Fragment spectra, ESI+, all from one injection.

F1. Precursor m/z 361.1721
216.0981[100] (C8H14N3O4+)
102.0551[97] (C4H8NO2+)
244.0930[86] (C9H14N3O5+)
72.0811[80] (C4H10N+)
226.0824[69] (C9H12N3O4+)
87.0554[60] (C3H7N2O+)
199.0719[52] (C8H11N2O4+)
263.1028[48] (C13H15N2O4+ (CH10N2O3 lost))
118.0865[39] (C5H12NO2+)
84.0445[38] (C4H6NO+)
181.0611[36] (C8H9N2O3+)
157.0609[29] (C6H9N2O3+)
185.0561[27] (C7H9N2O4+)
183.1133[24] (C9H15N2O2+)
229.1185[24] (C10H17N2O4+)
171.0767[24] (C7H11N2O3+)
280.1294[24] (C13H18N3O4+ (CH7NO3 lost))
327.1191[16]
257.1136[15] (C11H17N2O5+)
70.0291[15] (C3H4NO+)
285.1084[13] (C12H17N2O6+ (C2H8N2O lost))
191.1032[13] (C7H15N2O4+)
129.1026[12] (C6H13N2O+)
198.0882[11] (C8H12N3O3+)
143.1182[11] (C7H15N2O+)
129.0661[10] (C5H9N2O2+)
70.0655[10] (C4H8N+)
136.0397[10] (C7H6NO2+)
-> Tentatively Asn-Glu-Val, CC(C)C(NC(=O)C(CCC(=O)O)NC(=O)C(N)CC(N)=O)C(=O)O or a related isomer (C14H24N4O7, [M+H]+). Estimated probability 0.67. tR 26 s.
Candidates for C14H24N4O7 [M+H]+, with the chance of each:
- Asn-Glu-Val, CC(C)C(NC(=O)C(CCC(=O)O)NC(=O)C(N)CC(N)=O)C(=O)O (0.67)
- not listed (0.33)

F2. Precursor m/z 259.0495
104.1071[100]
126.0124[40] (C4H4N3S+)
144.0230[36] (C4H6N3OS+)
115.0868[21] (C5H11N2O+)
201.0334[19] (C7H9N2O3S+ (CH2N2O lost))
86.0966[18]
259.0498[13] (precursor)
143.0818[12] (C6H11N2O2+)
116.0279[11] (C3H6N3S+)
72.0811[11]
84.0445[11] (C4H6NO+)
118.0865[10]
146.0273[10]
84.0810[9] (C5H10N+)
125.0002[8]
105.1105[8]
184.0738[6]
129.1024[5]
125.0046[4]
189.1236[3]
213.0694[3]
130.0502[3]
155.0277[3]
216.0327[3]
74.0239[3]
100.0216[3]
70.0655[3]
147.0768[2]
-> Tentative composition C8H11N4O4S+. The call may need more than this one scan. Estimated probability 0.60. tR 26 s.
Candidates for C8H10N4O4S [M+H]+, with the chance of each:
- CON=C(C(=O)NCC(=O)O)c1csc(N)n1 (in silico) (0.11)
- not listed (0.89)

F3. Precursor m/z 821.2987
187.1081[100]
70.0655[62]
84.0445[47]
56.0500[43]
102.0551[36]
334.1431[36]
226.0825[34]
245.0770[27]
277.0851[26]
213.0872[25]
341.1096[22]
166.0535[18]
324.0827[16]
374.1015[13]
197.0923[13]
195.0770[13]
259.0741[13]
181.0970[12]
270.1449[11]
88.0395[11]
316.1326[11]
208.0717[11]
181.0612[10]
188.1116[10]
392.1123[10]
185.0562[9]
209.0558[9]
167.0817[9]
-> By mass alone: 167.0817 C8H11N2O2+, 102.0551 C4H8NO2+, 88.0395 C3H6NO2+, 84.0445 C4H6NO+, 70.0655 C4H8N+, 56.0500 C3H6N+. tR 28 s.

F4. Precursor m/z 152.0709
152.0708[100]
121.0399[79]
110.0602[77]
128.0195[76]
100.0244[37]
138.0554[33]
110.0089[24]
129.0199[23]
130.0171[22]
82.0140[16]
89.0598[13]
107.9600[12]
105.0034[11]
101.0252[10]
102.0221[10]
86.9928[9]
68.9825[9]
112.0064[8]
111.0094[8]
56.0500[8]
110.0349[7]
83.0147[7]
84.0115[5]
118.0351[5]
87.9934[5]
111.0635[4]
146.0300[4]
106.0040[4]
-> Composition C8H10NO2+; not identified further. tR 29 s.

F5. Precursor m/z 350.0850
174.0530[100] (C8H9NNaO2+)
350.0854[30] (precursor)
188.0671[27]
252.0956[24]
86.0965[13] (C5H12N+)
70.0655[11] (C4H8N+)
84.0810[11] (C5H10N+)
129.1024[10]
110.0716[9]
123.0556[7]
104.0531[7]
72.0811[7] (C4H10N+)
155.0432[6]
175.0564[6]
84.0446[5] (C4H6NO+)
234.0853[4]
188.0746[4]
130.0867[4]
85.0285[3]
102.0553[3]
333.1544[3]
201.0878[3]
150.0589[3]
233.0960[3]
261.0547[3]
215.1387[3]
199.0216[3]
90.0550[3]
-> Tentatively Acetaminophen glucuronide, CC(=O)Nc1ccc(OC2OC(C(=O)O)C(O)C(O)C2O)cc1 or a related isomer (C14H17NO8, [M+Na]+). Class: Organooxygen compounds. Estimated probability 0.55. tR 29 s.
Candidates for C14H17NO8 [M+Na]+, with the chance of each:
- Acetaminophen glucuronide, CC(=O)Nc1ccc(OC2OC(C(=O)O)C(O)C(O)C2O)cc1 (0.55)
- CC(=O)Nc1ccccc1OC1OC(C(=O)O)C(O)C(O)C1O (0.12)
- CC(=O)Nc1cccc(OC2OC(C(=O)O)C(O)C(O)C2O)c1 (in silico) (0.03)
- not listed (0.30)

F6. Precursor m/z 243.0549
126.0124[100] (C4H4N3S+)
144.0229[84] (C4H6N3OS+ (C4H5NO2 lost))
243.0549[33] (precursor)
116.0279[30] (C3H6N3S+)
125.0045[7]
156.0228[5] (C5H6N3OS+ (C3H5NO2 lost))
86.0238[5] (C3H4NO2+)
99.0013[4]
145.0263[4]
127.0157[4]
140.9995[2]
128.0081[2]
146.0187[1]
71.9905[1]
116.0709[1]
58.0293[1]
86.0966[1]
196.0180[1]
-> [M+H]+ of C8H10N4O3S; best candidate, uncertain: CON=C(C(=O)NCC=O)c1csc(N)n1. Class: Azoles. Estimated probability 0.61. tR 29 s.
Candidates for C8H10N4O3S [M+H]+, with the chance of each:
- CON=C(C(=O)NCC=O)c1csc(N)n1 (0.61)
- not listed (0.39)

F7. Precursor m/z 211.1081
211.1081[100] (precursor)
70.0655[40] (C4H8N+)
86.0602[7] (C4H8NO+)
114.0551[5] (C5H8NO2+ (C5H7NO lost))
116.0709[5] (C5H10NO2+ (C5H5NO lost))
89.0598[4] (C4H9O2+)
110.0714[4]
98.0601[3] (C5H8NO+)
86.0966[3] (C5H12N+)
87.0442[3] (C4H7O2+)
195.1236[3]
195.0769[3] (C9H11N2O3+ (CH4 lost))
120.0812[2] (C8H10N+ (C2H5NO3 lost))
166.0847[2]
113.9639[2]
165.1023[1]
128.9641[1]
124.0221[1]
133.0867[1]
100.0215[1]
117.9877[1]
83.0732[1]
73.9090[1]
75.9535[1]
57.0741[1]
-> Tentatively Cyclic-Pro-hyp, O=C1C2CC(O)CN2C(=O)C2CCCN12 or a related isomer (C10H14N2O3, [M+H]+). Class: Carboxylic acids and derivatives. Estimated probability 0.51. tR 30 s.
Candidates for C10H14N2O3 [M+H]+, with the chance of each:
- Cyclic-Pro-hyp, O=C1C2CC(O)CN2C(=O)C2CCCN12 (0.51)
- not listed (0.49)

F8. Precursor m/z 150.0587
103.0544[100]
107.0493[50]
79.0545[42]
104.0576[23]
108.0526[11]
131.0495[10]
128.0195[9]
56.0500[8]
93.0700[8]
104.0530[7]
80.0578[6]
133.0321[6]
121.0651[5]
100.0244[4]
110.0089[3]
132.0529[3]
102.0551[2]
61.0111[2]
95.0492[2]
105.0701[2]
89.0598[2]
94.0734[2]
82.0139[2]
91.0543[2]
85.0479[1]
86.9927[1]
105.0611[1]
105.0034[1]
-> Tentative composition C5H12NO2S+. This scan alone may not settle the call. Some main peaks are unassigned, so the spectrum may be mixed. tR 30 s.

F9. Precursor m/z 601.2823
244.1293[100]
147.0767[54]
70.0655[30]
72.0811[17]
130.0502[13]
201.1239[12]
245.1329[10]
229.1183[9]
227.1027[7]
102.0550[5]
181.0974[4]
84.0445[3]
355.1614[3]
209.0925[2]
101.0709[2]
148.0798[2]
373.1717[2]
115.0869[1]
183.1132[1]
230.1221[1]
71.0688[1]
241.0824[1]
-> By mass alone: 147.0767 C5H11N2O3+, 130.0502 C5H8NO3+, 102.0550 C4H8NO2+, 72.0811 C4H10N+, 70.0655 C4H8N+. tR 33 s.

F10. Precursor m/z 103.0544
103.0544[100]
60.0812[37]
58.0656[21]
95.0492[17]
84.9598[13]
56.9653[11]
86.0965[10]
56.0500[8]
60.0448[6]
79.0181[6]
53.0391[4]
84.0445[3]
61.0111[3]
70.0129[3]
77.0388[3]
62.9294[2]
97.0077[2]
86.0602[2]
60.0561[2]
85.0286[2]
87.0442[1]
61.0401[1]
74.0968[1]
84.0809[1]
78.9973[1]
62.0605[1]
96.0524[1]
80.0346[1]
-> By mass alone: 77.0388 C6H5+. tR 33 s.

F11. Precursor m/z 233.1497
74.0603[100] (C3H8NO+)
132.1023[34] (C6H14NO2+)
86.0966[25] (C5H12N+)
187.1445[25] (C9H19N2O2+ (CH2O2 lost))
233.1497[15] (precursor)
56.0500[9] (C3H6N+)
101.0711[5] (C4H9N2O+)
215.1392[5] (C10H19N2O3+ (H2O lost))
58.0656[4]
84.0446[3]
75.0637[3]
188.1480[3]
143.1182[3]
169.1337[2]
142.1230[2]
133.1055[2]
87.0999[1]
-> C10H21N2O4+; most likely C10H20N2O4 as [M+H]+. No structure assigned. Class: Carboxylic acids and derivatives. Estimated probability 0.99. tR 33 s.
Candidates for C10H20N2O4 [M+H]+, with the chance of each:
- Threonylleucine, CC(C)CC(NC(=O)C(N)C(C)O)C(=O)O (0.30)
- Thr-Ile, CCC(C)C(NC(=O)C(N)C(C)O)C(=O)O (0.10)
- not listed (0.60)

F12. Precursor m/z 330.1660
70.0655[100] (C4H8N+)
185.0925[67] (C8H13N2O3+)
215.1392[53] (C10H19N2O3+)
213.0873[28] (C9H13N2O4+)
72.0811[28] (C4H10N+)
330.1662[18] (precursor)
225.1235[12] (C11H17N2O3+)
88.0394[12] (C3H6NO2+)
295.1291[12] (C14H19N2O5+ (H2O + NH3 lost))
167.0817[10] (C8H11N2O2+)
253.1184[9] (C12H17N2O4+ (C2H7NO2 lost))
125.0712[8] (C6H9N2O+)
118.0865[7] (C5H12NO2+)
86.0965[7] (C5H12N+)
196.0610[6] (C9H10NO4+)
216.1427[6]
312.1554[6] (C14H22N3O5+ (H2O lost))
186.0959[5]
197.1290[5] (C10H17N2O2+)
71.0688[4]
214.0910[3]
90.0550[2]
195.0770[2]
296.1325[2]
166.0864[2]
168.0658[2]
120.0811[2]
169.1336[2]
-> Tentatively Asp-Pro-Val, CC(C)C(NC(=O)C1CCCN1C(=O)C(N)CC(=O)O)C(=O)O or a related isomer (C14H23N3O6, [M+H]+). Class: Carboxylic acids and derivatives. Estimated probability 0.67. tR 34 s.
Candidates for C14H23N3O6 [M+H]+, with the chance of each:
- Asp-Pro-Val, CC(C)C(NC(=O)C1CCCN1C(=O)C(N)CC(=O)O)C(=O)O (0.67)
- not listed (0.33)

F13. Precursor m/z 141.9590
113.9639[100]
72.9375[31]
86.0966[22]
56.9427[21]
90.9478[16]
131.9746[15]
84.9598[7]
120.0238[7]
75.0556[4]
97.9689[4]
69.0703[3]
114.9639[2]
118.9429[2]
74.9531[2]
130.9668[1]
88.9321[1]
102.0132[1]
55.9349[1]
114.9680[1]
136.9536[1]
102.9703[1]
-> Likely inorganic or metal-containing ion. Estimated probability 0.80. tR 34 s.

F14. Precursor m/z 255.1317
255.1318[100] (precursor)
142.0478[62] (C4H9NNaO3+)
211.1057[26] (C8H16N2NaO3+ (C2H4O lost))
89.0598[19] (C4H9O2+)
110.0715[18]
120.0810[17] (C8H10N+)
239.1491[14]
133.0861[10] (C6H13O3+)
98.0214[7] (C2H5NNaO2+)
72.0811[7] (C4H10N+)
86.0966[5] (C5H12N+)
84.0445[5] (C4H6NO+)
156.0768[5]
129.1024[4] (C6H13N2O+)
84.9598[4]
177.1124[4] (C8H17O4+ (C2H3N2Na lost))
70.0656[4] (C4H8N+)
213.9227[3]
151.0969[3] (C6H15O4+)
87.0442[3] (C4H7O2+)
143.0511[3]
250.9384[3]
158.9279[3]
69.0340[2]
137.9416[2]
235.0353[2]
106.9089[2]
241.0224[2]
-> Tentatively Thr-Ile, CCC(C)C(NC(=O)C(N)C(C)O)C(=O)O or a related isomer (C10H20N2O4, [M+Na]+). Class: Carboxylic acids and derivatives. Estimated probability 0.51. tR 34 s.

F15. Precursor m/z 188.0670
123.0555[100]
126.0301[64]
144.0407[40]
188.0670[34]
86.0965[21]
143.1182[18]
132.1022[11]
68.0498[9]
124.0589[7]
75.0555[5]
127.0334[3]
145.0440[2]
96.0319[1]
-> Composition C6H10N3O4+; not identified further. tR 35 s.

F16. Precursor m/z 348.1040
172.0719[100] (C6H10N3O3+)
126.0791[36]
128.0457[31] (C4H6N3O2+)
348.1039[19] (precursor)
85.0285[17] (C4H5O2+)
141.0186[12] (C6H5O4+)
113.0235[11] (C5H5O3+)
73.0287[10] (C3H5O2+)
173.0754[6]
201.1239[6] (C9H17N2O3+)
131.0342[5] (C5H7O4+)
71.0131[5] (C3H3O2+)
159.0289[4] (C6H7O5+)
101.0235[3]
103.0391[3]
154.0614[3]
86.0965[2]
87.0442[2]
127.0824[2]
83.0605[2]
99.0077[2]
129.0491[1]
97.0285[1]
137.0714[1]
57.0340[1]
95.0128[1]
-> Likely Cc1ncc([N+](=O)[O-])n1CCOC1OC(C(=O)O)C(O)C(O)C1O or a close isomer (C12H17N3O9, [M+H]+). Class: Organooxygen compounds. Estimated probability 0.78. tR 37 s.
Candidates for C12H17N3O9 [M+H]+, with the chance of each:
- Cc1ncc([N+](=O)[O-])n1CCOC1OC(C(=O)O)C(O)C(O)C1O (0.78)
- not listed (0.22)

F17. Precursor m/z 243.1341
225.0635[100]
132.1023[100] (C6H14NO2+)
86.0965[96] (C5H12N+)
197.1290[80] (C10H17N2O2+ (CH2O2 lost))
126.0123[71]
198.0531[54]
84.0446[54] (C4H6NO+)
203.1394[32]
70.0291[26] (C3H4NO+)
129.0663[23] (C5H9N2O2+)
88.0395[20] (C3H6NO2+)
122.0603[20] (C7H8NO+)
157.1337[16] (C8H17N2O+ (C3H2O3 lost))
144.0228[14]
70.0655[13] (C4H8N+)
226.0672[12]
72.0812[10] (C4H10N+)
84.0809[10] (C5H10N+)
60.0449[9] (C2H6NO+)
116.0711[9] (C5H10NO2+)
243.1339[9] (precursor)
120.0810[8] (C8H10N+)
199.0565[8]
227.0594[7]
129.1022[7] (C6H13N2O+)
198.1320[6]
84.9597[6]
227.1030[6] (C10H15N2O4+ (CH4 lost))
-> C11H19N2O4+; most likely C11H18N2O4 as [M+H]+. No structure assigned. Estimated probability 0.77. tR 37 s.
Candidates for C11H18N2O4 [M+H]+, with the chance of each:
- PyroglutamylIsoleucine, CCC(C)C(NC(=O)C1CCC(=O)N1)C(=O)O (0.07)
- Pyroglutamylleucine, CC(C)CC(NC(=O)C1CCC(=O)N1)C(=O)O (0.06)
- not listed (0.87)

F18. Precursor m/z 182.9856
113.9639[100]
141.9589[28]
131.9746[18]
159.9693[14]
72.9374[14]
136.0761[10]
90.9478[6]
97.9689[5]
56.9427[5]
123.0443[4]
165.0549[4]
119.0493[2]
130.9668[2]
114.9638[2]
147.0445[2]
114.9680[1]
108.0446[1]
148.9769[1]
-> Likely inorganic or metal-containing ion. Estimated probability 0.80. tR 39 s.

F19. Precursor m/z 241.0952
84.0809[100] (C5H10N+)
85.0887[89]
86.0966[84] (C5H12N+)
227.0057[44]
183.0335[39]
126.0122[39]
151.9837[33]
154.0842[32]
72.0810[29] (C4H10N+)
225.0634[25] (C8H14KN2O3+ (CH4 lost))
122.0271[25]
89.0597[25] (C4H9O2+)
195.1229[24]
84.0444[21] (C4H6NO+)
60.0448[21] (C2H6NO+)
120.0116[19]
91.8911[19]
74.0239[18] (C2H4NO2+)
73.0287[18] (C3H5O2+)
199.9949[17]
204.9834[16]
169.9333[15]
229.7714[15]
122.0601[15] (C7H8NO+)
210.0212[14]
84.9599[13]
199.0867[13]
105.0759[12]
-> C9H18KN2O3+; most likely C9H18N2O3 as [M+K]+. No structure assigned. Class: Carboxylic acids and derivatives. Another ion of the same compound would help confirm this. Estimated probability 0.84. tR 39 s.

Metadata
Species: Homo sapiens
Acquired on: Q Exactive
Preparation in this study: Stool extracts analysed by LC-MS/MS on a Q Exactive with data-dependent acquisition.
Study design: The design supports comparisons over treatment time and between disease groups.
This injection: material: feces; time: week 2; clinical group: inflammatory bowel disease
Title: Untargeted Metabolomics Samples UCSD
Accession: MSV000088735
